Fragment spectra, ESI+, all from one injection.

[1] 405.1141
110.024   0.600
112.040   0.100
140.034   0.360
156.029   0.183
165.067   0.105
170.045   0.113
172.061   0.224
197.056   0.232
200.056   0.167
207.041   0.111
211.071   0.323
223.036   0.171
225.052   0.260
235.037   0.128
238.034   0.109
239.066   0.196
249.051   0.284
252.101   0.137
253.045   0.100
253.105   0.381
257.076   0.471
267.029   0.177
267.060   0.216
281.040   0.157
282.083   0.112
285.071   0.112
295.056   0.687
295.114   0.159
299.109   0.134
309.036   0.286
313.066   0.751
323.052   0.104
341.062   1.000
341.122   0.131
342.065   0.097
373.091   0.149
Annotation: Neutral losses: C6H12O6 to 225.052. Small ions: 140.034 C6H6NO3+, 112.040 C5H6NO2+, 110.024 C5H4NO2+. It comes off at 1.7 min.

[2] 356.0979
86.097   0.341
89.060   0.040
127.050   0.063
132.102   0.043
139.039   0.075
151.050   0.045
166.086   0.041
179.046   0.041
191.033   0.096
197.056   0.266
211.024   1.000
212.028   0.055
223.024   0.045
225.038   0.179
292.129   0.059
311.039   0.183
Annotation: Neutral losses: C2H7N to 311.039. Tentative composition C15H18NO9+. It comes off at 1.7 min.

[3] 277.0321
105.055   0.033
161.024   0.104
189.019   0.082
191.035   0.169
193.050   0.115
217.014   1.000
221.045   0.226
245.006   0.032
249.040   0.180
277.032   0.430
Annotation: Ranked ion formulas (unconfirmed): C11H10NaO7+ (score 0.18, explains 75%). It comes off at 1.7 min.

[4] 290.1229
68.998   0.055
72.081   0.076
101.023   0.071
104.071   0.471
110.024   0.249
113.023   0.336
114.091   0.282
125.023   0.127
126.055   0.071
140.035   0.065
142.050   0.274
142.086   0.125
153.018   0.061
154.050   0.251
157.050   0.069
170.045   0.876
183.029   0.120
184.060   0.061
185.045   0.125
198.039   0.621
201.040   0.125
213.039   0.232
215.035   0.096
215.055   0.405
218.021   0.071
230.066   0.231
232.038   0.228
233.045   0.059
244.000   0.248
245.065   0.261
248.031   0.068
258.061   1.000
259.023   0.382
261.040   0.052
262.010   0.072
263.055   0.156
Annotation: Neutral losses: C2H7N to 245.065, C6H8O6 to 114.091. Small ions: 142.050 C6H8NO3+, 140.035 C6H6NO3+, 113.023 C5H5O3+, 110.024 C5H4NO2+, 104.071 C4H10NO2+, 101.023 C4H5O3+, 72.081 C4H10N+. It comes off at 1.7 min.

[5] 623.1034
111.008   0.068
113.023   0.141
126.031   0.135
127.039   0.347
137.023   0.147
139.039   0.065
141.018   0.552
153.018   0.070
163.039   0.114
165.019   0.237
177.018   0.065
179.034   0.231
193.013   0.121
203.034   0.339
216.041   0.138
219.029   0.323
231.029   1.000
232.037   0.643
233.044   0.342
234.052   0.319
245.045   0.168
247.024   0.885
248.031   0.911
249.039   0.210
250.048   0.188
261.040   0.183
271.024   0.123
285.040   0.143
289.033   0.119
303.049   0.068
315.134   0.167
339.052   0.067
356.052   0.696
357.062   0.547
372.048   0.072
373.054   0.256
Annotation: Tentatively Oc1cc(O)cc(Oc2c(O)cc(O)cc2Oc2c(O)cc(Oc3c(O)cc(O)c(-c4c(O)cc(O)cc4O)c3O)cc2O)c1 or a related isomer (C30H22O15, [M+H]+). It comes off at 1.8 min.

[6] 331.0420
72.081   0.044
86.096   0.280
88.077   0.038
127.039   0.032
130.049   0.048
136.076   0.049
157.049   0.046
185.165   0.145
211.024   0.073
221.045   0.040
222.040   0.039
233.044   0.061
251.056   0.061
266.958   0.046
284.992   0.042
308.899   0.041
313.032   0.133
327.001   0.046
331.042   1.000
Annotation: Neutral losses: H2O to 313.032. Small ions: 130.049 C5H8NO3+, 88.077 C4H10NO+, 86.096 C5H12N+, 72.081 C4H10N+. It comes off at 1.8 min.

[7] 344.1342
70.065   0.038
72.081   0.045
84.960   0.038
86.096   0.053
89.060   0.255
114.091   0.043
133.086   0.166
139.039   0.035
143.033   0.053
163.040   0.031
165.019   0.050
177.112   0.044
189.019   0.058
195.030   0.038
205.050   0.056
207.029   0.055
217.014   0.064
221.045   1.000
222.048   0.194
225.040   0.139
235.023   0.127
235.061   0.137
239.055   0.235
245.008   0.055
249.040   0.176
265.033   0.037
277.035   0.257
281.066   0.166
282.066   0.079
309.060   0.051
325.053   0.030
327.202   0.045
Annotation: Tentative composition C15H22NO8+. Much of the strong signal is not assigned to this ion. It comes off at 1.8 min.

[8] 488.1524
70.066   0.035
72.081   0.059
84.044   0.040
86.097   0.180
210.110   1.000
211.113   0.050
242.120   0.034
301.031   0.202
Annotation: Small ions: 86.097 C5H12N+, 72.081 C4H10N+. It comes off at 1.9 min.

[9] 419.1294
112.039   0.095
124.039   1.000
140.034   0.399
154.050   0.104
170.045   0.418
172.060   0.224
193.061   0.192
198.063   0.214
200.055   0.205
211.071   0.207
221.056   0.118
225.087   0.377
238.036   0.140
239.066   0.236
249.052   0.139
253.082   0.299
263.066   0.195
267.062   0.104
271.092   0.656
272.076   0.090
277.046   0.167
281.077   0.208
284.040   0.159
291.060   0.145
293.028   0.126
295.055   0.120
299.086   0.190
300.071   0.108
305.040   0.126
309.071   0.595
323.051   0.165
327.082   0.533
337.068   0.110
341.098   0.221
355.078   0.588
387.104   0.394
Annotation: Neutral losses: CH4O to 387.104, C6H12O6 to 239.066. Small ions: 140.034 C6H6NO3+, 112.039 C5H6NO2+. Ranked ion formulas (unconfirmed): C16H23N2O11+ (score 0.58, explains 96%). Top candidate: [M+H]+ of C16H22N2O11. It comes off at 1.9 min.

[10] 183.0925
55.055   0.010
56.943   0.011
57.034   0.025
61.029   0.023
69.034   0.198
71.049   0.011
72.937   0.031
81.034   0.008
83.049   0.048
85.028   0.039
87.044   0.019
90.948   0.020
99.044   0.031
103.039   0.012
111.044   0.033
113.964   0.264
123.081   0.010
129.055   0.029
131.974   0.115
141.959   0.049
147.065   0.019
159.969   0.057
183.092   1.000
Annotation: Likely inorganic or metal-containing ion. This scan alone may not settle the call. It comes off at 2.0 min.

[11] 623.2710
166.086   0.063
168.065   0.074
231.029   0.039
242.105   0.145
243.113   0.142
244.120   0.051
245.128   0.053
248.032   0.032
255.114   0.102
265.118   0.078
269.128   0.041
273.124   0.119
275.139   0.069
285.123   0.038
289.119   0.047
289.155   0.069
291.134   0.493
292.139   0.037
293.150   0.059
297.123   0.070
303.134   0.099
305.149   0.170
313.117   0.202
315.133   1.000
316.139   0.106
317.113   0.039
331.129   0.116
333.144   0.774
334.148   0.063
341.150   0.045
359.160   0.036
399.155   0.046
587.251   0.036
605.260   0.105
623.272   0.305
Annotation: Neutral losses: H2O to 605.260. Assigned ions: 333.144 C17H21N2O5+, 315.133 C17H19N2O4+, 291.134 C15H19N2O4+. C32H39N4O9+; most likely C32H38N4O9 as [M+H]+. No structure assigned. It comes off at 2.0 min.

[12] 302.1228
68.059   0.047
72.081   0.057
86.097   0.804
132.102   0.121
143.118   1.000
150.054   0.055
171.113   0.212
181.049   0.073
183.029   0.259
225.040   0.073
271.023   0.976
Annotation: Tentative composition C11H21NNaO7+. This ion alone may not settle the call. Much of the strong signal is not assigned to this ion. It comes off at 2.0 min.

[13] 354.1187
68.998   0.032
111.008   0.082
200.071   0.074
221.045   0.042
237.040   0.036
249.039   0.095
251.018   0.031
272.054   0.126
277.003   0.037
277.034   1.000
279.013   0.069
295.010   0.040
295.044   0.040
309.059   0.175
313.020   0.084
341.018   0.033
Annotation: Small ions: 111.008 C5H3O3+. Ranked ion formulas (unconfirmed): C16H20NO8+ (score 0.45, explains 76%). It comes off at 2.0 min.

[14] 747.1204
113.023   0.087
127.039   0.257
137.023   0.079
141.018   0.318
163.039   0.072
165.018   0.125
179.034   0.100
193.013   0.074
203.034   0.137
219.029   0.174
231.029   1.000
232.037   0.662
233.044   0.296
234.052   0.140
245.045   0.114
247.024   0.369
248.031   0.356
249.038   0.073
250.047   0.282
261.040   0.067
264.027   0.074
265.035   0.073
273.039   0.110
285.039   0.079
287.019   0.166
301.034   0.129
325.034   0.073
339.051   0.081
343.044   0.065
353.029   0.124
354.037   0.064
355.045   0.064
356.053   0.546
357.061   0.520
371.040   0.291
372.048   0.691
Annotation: Tentative composition C36H27O18+. It comes off at 2.1 min.

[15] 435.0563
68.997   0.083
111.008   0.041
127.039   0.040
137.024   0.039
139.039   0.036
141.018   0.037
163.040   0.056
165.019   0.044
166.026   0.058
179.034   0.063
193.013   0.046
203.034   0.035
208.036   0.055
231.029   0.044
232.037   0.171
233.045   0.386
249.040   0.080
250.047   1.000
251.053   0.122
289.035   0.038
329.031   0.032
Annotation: Ranked ion formulas (unconfirmed): C19H15O12+ (score 0.83, explains 94%). Under C19H15O12+: fragments: 249.040 C12H9O6+, 233.045 C12H9O5+, 179.034 C9H7O4+, 68.997 C3HO2+. It comes off at 2.1 min.

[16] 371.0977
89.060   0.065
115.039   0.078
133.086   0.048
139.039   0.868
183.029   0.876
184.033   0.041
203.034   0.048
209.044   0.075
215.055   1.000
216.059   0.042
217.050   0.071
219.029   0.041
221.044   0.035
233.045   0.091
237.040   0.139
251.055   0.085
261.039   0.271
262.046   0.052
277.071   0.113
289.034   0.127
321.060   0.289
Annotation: Peaks explained: 321.060 C15H13O8+, 215.055 C9H11O6+, 183.029 C8H7O5+, 139.039 C7H7O3+. C16H19O10+; most likely C16H18O10 as [M+H]+. No structure assigned. It comes off at 2.1 min.
Candidates for C16H18O10 [M+H]+, with the chance of each: COC(=O)C1=C(O)C(C(=O)OC)C2C(C(=O)OC)=C(O)C(C(=O)OC)C12, p=0.13; something else, p=0.87

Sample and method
Source given for the study: environmental samples
MS platform: Q Exactive
Study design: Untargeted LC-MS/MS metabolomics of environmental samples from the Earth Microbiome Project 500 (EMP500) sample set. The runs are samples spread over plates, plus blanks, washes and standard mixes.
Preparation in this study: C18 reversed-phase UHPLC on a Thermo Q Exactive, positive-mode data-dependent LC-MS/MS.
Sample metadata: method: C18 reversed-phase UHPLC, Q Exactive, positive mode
Project: EMP 500 Metabolomics
Repository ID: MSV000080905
